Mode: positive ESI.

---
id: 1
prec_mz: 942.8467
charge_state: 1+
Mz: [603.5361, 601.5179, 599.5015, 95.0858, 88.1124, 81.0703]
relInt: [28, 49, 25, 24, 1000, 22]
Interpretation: Ion formula probably C60H112NO6+. This scan alone may not settle the call. Estimated probability 0.81. Elutes at 16.5 min. Collision energy 25.
Fragment ions: 601.5179: C39H69O4+

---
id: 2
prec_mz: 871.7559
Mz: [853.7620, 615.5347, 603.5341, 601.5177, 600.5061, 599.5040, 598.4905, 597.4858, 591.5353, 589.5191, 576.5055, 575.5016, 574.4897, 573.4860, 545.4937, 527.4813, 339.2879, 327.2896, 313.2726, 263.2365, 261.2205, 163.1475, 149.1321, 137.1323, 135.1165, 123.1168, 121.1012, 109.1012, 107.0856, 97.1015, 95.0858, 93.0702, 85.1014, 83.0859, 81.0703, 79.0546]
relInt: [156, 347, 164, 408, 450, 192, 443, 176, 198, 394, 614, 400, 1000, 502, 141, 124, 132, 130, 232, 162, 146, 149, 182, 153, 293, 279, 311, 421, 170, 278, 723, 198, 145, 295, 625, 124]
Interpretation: The ion is C55H100NO6+. Likely class: Glycerolipids. The selected precursor is its M+1 isotope peak. Estimated probability 0.97. Elutes at 16.7 min. Collision energy 25.

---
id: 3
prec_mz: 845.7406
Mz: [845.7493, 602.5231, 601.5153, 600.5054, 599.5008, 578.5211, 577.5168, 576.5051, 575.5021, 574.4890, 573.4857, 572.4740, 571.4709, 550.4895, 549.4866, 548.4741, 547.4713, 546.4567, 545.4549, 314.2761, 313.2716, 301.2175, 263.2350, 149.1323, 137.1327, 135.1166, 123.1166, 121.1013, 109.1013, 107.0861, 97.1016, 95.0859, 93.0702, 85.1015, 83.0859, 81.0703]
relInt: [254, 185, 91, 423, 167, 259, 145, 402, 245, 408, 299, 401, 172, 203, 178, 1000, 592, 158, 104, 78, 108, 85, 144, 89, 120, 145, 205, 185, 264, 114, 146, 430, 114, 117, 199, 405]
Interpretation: The ion is C53H98NO6+. The selected precursor is its M+1 isotope peak. Elutes at 16.4 min. Collision energy 25.

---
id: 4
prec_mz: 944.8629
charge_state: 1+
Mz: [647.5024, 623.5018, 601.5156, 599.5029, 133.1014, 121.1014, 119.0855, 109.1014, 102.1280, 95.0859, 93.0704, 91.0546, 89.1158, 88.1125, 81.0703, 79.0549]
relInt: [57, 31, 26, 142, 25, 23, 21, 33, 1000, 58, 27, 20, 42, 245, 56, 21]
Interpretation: Ion formula probably C60H114NO6+. This scan alone may not settle the call. Estimated probability 0.81. Elutes at 16.4 min. Collision energy 25.
Fragment ions: 81.0703: C6H9+; 95.0859: C7H11+

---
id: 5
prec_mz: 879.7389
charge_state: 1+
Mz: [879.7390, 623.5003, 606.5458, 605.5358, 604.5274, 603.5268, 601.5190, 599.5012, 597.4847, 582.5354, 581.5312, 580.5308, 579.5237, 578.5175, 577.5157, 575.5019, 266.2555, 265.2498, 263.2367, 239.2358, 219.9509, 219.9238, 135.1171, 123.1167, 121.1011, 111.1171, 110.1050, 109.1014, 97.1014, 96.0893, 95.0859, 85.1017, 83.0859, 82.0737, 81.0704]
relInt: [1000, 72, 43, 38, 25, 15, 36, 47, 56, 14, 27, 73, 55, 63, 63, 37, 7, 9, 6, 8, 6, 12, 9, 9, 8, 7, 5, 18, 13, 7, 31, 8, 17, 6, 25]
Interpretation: The ion is C55H100NaO6+. Likely class: Glycerolipids. This scan alone may not settle the call. Estimated probability 0.95. Elutes at 16.7 min. Collision energy 25.
Fragment ions: 81.0704: C6H9+; 83.0859: C6H11+; 85.1017: C6H13+; 95.0859: C7H11+; 97.1014: C7H13+; 109.1014: C8H13+; 111.1171: C8H15+; 121.1011: C9H13+; 123.1167: C9H15+; 135.1171: C10H15+; 263.2367: C18H31O+; 265.2498: C16H34NaO+; 577.5157: C35H70NaO4+; 597.4847: C37H66NaO4+; 599.5012: C37H68NaO4+; 623.5003: C39H68NaO4+; 879.7390: C55H100NaO6+ precursor

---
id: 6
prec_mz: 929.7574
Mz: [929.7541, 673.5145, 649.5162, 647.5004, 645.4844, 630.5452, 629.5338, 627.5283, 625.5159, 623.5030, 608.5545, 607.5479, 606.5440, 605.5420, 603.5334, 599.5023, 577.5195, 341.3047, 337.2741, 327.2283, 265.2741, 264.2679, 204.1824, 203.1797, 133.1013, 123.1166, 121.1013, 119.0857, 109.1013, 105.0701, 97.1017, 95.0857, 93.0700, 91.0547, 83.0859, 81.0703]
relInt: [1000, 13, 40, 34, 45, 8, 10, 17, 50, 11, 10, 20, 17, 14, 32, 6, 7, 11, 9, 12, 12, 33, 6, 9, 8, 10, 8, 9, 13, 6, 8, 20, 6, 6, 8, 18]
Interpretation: Likely formula C59H102O6 ([M+Na]+, ion C59H102NaO6+). Likely class: Glycerolipids. Estimated probability 0.87. Elutes at 16.5 min. Collision energy 25.
Fragment ions: 81.0703: C6H9+; 83.0859: C6H11+; 91.0547: C7H7+; 93.0700: C7H9+; 95.0857: C7H11+; 97.1017: C7H13+; 105.0701: C8H9+; 109.1013: C8H13+; 119.0857: C9H11+; 121.1013: C9H13+; 123.1166: C9H15+; 133.1013: C10H13+; 203.1797: C15H23+; 337.2741: C21H37O3+; 341.3047: C21H41O3+; 607.5479: C42H71O2+; 608.5545: C42H72O2+•; 625.5159: C39H70NaO4+; 645.4844: C41H66NaO4+; 647.5004: C41H68NaO4+; 649.5162: C41H70NaO4+; 929.7541: C59H102NaO6+ precursor

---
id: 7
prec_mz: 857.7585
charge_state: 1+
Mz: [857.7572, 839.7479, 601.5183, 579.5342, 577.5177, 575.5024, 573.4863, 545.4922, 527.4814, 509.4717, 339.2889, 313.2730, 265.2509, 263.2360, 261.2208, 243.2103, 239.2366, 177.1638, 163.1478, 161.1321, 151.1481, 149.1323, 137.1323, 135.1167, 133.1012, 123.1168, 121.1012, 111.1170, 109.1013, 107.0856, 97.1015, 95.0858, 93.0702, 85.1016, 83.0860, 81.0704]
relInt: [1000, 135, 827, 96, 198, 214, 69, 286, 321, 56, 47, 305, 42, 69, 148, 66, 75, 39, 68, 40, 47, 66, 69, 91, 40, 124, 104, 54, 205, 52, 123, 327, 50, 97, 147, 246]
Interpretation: Likely formula C55H100O6 ([M+H]+, ion C55H101O6+). Estimated probability 0.78. Elutes at 16.7 min. Collision energy 25.
Fragment ions: 81.0704: C6H9+; 83.0860: C6H11+; 85.1016: C6H13+; 93.0702: C7H9+; 95.0858: C7H11+; 97.1015: C7H13+; 107.0856: C8H11+; 109.1013: C8H13+; 111.1170: C8H15+; 121.1012: C9H13+; 123.1168: C9H15+; 133.1012: C10H13+; 135.1167: C10H15+; 137.1323: C10H17+; 149.1323: C11H17+; 151.1481: C11H19+; 161.1321: C12H17+; 163.1478: C12H19+; 177.1638: C13H21+; 239.2366: C16H31O+; 243.2103: C18H27+; 261.2208: C18H29O+; 313.2730: C19H37O3+; 339.2889: C21H39O3+; 509.4717: C36H61O+; 527.4814: C36H63O2+; 545.4922: C36H65O3+; 573.4863: C37H65O4+; 575.5024: C37H67O4+; 577.5177: C37H69O4+; 579.5342: C37H71O4+; 601.5183: C39H69O4+; 839.7479: C55H99O5+ loss of H2O; 857.7572: C55H101O6+ precursor

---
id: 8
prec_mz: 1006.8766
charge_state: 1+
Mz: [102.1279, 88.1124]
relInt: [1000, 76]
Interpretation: Ion formula probably C65H116NO6+. Estimated probability 0.79. Elutes at 16.4 min. Collision energy 25.
Fragment ions: 88.1124: C5H14N+; 102.1279: C6H16N+

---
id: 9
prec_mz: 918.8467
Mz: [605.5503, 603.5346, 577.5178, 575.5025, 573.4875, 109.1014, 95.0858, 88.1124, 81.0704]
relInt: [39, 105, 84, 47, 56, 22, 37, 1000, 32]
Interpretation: Ion formula probably C58H112NO6+. Estimated probability 0.75. Elutes at 16.6 min. Collision energy 25.
Fragment ions: 575.5025: C37H67O4+; 577.5178: C37H69O4+; 603.5346: C39H71O4+

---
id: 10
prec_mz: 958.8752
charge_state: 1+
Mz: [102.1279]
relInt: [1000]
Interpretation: Ion formula probably C61H116NO6+. This scan alone may not settle the call. Estimated probability 0.82. Elutes at 16.5 min. Collision energy 25.

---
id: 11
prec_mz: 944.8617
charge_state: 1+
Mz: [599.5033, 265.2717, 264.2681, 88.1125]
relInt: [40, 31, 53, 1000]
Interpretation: Ion formula probably C60H114NO6+. Likely class: Glycerolipids. Estimated probability 0.85. Elutes at 16.7 min. Collision energy 25.
Fragment ions: 264.2681: C18H34N+

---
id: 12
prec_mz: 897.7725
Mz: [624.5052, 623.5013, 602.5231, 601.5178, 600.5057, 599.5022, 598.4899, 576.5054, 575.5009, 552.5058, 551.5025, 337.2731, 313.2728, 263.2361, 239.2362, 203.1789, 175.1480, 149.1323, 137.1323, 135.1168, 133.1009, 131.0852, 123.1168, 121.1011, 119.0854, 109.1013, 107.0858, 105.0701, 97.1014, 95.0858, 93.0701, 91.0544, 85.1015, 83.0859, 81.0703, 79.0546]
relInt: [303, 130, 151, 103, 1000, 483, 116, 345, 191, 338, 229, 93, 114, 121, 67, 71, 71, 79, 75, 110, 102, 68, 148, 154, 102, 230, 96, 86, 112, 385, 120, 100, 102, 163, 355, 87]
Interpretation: The ion is C57H102NO6+. Likely class: Glycerolipids. The selected precursor is its M+1 isotope peak. Estimated probability 0.98. Elutes at 16.7 min. Collision energy 25.

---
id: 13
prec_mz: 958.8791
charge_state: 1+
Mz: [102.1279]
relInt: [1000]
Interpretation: Ion formula probably C61H116NO6+. This scan alone may not settle the call. Estimated probability 0.88. Elutes at 16.6 min. Collision energy 25.

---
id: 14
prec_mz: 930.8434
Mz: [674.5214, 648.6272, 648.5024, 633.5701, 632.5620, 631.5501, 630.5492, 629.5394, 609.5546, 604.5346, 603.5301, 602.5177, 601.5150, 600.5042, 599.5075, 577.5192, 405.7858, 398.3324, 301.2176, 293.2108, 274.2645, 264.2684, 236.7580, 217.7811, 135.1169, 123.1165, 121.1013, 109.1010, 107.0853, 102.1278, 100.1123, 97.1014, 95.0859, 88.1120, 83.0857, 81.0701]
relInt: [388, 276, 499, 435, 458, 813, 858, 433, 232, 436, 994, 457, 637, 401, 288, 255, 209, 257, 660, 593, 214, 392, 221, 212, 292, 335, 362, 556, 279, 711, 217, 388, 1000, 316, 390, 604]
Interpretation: Ion formula probably C59H112NO6+. Estimated probability 0.76. Elutes at 16.6 min. Collision energy 25.
Fragment ions: 81.0701: C6H9+; 83.0857: C6H11+; 95.0859: C7H11+; 97.1014: C7H13+; 107.0853: C8H11+; 109.1010: C8H13+; 121.1013: C9H13+; 123.1165: C9H15+; 135.1169: C10H15+; 264.2684: C18H34N+; 293.2108: C18H29O3+; 301.2176: C20H29O2+; 577.5192: C37H69O4+; 602.5177: C38H68NO4+; 629.5394: C40H71NO4+•; 630.5492: C40H72NO4+; 632.5620: C40H74NO4+; 633.5701: C40H75NO4+•; 648.6272: C42H82NO3+

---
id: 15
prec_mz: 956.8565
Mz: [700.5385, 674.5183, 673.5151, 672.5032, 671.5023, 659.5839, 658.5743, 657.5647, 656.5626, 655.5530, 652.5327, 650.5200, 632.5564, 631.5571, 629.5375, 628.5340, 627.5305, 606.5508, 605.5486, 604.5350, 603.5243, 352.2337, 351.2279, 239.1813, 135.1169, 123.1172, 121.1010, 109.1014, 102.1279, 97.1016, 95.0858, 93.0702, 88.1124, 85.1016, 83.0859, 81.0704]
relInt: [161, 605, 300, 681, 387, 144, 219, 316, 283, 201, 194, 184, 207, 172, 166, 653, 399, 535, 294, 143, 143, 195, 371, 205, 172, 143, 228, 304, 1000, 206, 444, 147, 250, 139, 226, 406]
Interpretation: Ion formula probably C61H112NO6+. The selected precursor is its M+2 isotope peak. Elutes at 16.7 min. Collision energy 25.

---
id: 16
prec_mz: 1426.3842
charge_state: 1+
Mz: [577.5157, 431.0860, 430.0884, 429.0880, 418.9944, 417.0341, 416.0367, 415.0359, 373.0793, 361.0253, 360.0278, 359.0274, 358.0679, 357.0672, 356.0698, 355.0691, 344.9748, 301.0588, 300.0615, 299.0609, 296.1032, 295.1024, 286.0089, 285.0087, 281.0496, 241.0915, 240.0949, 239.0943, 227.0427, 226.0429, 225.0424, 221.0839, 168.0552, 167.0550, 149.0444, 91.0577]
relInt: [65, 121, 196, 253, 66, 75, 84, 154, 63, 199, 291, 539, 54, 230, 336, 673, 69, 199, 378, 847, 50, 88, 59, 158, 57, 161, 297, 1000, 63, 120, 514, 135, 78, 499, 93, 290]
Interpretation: Likely siloxane background ion. Estimated probability 0.95. Elutes at 16.5 min. Collision energy 25.

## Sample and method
MS platform: Thermo Q Exactive Plus Orbitrap
Run type: pooled QC
Method: positive mode, reversed phase C18
Sample metadata: material: Liver; chromatography: Reversed phase; ACQUITY UPLC CSH C18 (100 x 2.1mm,1.7um)
Study: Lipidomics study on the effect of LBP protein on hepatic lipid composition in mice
